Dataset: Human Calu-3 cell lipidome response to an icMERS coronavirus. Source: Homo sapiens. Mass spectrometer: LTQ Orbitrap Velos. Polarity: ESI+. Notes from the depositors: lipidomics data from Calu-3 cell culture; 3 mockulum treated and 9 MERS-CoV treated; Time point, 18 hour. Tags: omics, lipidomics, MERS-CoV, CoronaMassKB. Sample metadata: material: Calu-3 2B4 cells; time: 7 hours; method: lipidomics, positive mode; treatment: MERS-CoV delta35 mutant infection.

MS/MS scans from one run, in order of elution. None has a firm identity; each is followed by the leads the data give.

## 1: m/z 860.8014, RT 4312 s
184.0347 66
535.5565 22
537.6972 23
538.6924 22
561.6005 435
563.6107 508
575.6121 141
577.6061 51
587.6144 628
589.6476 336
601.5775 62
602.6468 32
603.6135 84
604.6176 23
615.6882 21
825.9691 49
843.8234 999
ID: Ion formula probably C55H106NO5+.

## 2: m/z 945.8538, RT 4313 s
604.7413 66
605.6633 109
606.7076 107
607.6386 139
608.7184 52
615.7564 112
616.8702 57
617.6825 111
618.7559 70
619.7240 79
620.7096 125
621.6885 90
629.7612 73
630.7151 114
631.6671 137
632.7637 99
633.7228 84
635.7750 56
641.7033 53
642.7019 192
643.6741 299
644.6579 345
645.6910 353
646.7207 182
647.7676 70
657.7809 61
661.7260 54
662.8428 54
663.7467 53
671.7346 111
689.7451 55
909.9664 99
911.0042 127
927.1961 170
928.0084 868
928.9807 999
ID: Ion formula probably C59H113N2O6+. This ion alone may not settle the call.

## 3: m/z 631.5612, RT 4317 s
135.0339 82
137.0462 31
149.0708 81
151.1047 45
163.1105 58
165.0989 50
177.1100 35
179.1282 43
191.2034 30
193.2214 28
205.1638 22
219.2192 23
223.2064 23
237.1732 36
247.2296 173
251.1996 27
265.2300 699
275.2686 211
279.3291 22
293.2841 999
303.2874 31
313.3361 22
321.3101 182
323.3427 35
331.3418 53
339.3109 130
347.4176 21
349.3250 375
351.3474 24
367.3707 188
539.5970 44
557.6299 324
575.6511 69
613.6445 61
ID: Ion formula probably C41H75O4+. This scan alone may not settle the call.

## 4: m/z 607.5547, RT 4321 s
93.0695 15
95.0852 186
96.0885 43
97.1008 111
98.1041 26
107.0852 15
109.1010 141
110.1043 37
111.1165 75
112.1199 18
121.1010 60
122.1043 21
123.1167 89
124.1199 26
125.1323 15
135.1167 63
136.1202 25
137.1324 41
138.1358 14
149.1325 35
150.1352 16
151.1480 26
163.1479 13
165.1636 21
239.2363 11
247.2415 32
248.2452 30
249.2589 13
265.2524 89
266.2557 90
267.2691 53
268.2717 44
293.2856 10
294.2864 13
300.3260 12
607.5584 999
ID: Fragments with one fitting formula: 165.1636 C12H21+, 163.1479 C12H19+, 151.1480 C11H19+, 149.1325 C11H17+, 137.1324 C10H17+, 135.1167 C10H15+, 125.1323 C9H17+, 123.1167 C9H15+, 121.1010 C9H13+, 111.1165 C8H15+, 109.1010 C8H13+, 107.0852 C8H11+, 97.1008 C7H13+, 95.0852 C7H11+, 93.0695 C7H9+. Candidate ion formulas, none certain: C41H71N2O+, score 0.08. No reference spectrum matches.

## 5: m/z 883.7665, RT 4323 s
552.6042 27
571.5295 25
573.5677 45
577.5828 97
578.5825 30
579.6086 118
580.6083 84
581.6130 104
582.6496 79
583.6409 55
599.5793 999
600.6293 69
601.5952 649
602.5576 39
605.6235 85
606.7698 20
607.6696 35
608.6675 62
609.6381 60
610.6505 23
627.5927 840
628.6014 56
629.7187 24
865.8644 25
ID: The ion is C55H104NaO6+. This scan alone may not settle the call.

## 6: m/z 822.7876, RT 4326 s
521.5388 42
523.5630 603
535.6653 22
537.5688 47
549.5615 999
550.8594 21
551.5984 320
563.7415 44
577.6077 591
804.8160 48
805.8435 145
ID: Ion formula probably C52H104NO5+.

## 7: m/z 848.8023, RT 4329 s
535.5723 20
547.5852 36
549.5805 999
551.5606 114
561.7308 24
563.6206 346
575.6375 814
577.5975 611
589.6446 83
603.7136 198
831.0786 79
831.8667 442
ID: Ion formula probably C54H106NO5+. This scan alone may not settle the call.

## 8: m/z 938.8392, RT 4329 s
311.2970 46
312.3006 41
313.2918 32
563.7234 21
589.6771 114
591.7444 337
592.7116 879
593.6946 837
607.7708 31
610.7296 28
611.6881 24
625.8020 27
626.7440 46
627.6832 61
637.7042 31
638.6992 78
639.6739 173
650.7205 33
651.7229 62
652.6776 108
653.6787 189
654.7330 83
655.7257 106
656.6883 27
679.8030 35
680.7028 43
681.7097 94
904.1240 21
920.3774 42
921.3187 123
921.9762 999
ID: Ion formula probably C61H110NO5+. The selected precursor is its M+2 isotope peak.

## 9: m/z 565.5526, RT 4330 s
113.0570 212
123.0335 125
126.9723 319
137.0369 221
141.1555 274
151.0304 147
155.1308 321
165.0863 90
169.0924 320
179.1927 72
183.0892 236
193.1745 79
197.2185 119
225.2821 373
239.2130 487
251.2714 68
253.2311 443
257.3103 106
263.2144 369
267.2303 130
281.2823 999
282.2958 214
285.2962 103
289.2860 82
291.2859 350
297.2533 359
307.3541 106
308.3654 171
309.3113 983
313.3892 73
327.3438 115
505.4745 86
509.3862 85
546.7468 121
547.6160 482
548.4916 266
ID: Ion formula probably C37H73O3+.

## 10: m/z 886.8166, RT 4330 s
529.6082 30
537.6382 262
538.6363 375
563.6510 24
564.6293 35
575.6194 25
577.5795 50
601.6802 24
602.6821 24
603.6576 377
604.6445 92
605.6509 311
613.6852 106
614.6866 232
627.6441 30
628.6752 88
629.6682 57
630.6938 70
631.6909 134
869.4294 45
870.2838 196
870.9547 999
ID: Ion formula probably C57H108NO5+. This scan alone may not settle the call.

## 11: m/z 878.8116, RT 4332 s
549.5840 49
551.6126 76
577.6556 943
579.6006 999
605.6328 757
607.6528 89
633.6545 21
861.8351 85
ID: Ion formula probably C55H108NO6+.

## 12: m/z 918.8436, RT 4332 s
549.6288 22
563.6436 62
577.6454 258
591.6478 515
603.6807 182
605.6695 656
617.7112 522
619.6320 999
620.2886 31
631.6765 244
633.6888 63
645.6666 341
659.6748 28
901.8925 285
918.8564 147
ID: Ion formula probably C58H112NO6+.

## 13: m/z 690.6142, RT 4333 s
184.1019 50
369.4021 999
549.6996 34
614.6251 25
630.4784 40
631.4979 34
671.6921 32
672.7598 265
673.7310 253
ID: Ion formula probably C47H80NO2+. This scan alone may not settle the call. Some main peaks are unassigned, so the spectrum may be mixed.

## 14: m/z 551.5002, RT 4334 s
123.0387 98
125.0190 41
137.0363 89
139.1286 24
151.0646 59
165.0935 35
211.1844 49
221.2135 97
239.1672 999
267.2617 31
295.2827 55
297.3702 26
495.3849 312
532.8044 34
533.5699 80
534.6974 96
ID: The ion is C35H67O4+. This scan alone may not settle the call.

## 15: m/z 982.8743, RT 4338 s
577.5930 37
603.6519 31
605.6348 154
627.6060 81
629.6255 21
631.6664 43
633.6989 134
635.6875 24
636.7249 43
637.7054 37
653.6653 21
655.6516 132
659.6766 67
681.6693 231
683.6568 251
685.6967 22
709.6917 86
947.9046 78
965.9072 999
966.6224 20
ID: Ion formula probably C63H116NO6+. Some main peaks are unassigned, so the spectrum may be mixed.

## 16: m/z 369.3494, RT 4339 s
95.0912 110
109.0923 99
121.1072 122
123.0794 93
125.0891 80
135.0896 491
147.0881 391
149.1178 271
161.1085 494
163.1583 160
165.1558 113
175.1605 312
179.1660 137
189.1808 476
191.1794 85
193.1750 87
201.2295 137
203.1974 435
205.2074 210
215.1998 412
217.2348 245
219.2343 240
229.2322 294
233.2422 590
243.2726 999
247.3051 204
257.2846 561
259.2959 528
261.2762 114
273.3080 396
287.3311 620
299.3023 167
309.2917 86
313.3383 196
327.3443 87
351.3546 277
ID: The ion is C27H45+. This scan alone may not settle the call. Some main peaks are unassigned, so the spectrum may be mixed.
